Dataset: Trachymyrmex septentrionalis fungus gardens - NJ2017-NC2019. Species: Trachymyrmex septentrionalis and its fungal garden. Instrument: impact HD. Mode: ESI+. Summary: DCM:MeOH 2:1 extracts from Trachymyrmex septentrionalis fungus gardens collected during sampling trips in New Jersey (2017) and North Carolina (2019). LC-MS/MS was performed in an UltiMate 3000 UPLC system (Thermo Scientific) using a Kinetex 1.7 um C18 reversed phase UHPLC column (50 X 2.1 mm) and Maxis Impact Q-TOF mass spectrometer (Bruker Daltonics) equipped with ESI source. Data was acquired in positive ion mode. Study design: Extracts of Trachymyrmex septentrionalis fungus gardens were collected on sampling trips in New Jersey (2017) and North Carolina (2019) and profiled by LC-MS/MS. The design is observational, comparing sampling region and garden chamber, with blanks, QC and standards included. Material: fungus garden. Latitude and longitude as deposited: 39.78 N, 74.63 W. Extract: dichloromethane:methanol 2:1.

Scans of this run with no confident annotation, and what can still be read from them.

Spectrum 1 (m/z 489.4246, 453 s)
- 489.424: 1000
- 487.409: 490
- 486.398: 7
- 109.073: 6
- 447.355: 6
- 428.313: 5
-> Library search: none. Ranked ion formulas (unconfirmed): C31H57N2S+, score 0.24.

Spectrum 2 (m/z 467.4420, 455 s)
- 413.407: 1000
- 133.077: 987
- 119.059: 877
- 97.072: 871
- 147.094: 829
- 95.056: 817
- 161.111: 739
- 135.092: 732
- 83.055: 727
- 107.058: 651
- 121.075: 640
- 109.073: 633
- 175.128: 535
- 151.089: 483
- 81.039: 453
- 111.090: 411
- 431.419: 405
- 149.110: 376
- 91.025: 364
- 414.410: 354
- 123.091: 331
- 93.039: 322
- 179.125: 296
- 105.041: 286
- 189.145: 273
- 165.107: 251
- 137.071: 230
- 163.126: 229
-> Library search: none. No confident formula. Mass differences fit 2 H2O to 431.419. Small ions: 137.071 C7H9N2O+.

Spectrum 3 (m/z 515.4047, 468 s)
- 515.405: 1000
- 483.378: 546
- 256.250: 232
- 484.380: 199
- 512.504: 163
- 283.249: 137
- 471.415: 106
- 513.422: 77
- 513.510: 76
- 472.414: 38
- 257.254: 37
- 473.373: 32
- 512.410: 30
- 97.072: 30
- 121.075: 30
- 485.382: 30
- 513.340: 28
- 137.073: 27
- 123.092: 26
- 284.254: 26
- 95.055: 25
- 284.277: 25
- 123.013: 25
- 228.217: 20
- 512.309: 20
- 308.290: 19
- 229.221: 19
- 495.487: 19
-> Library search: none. No confident formula. Mass differences fit CH4O to 483.378, CO2 to 471.415.
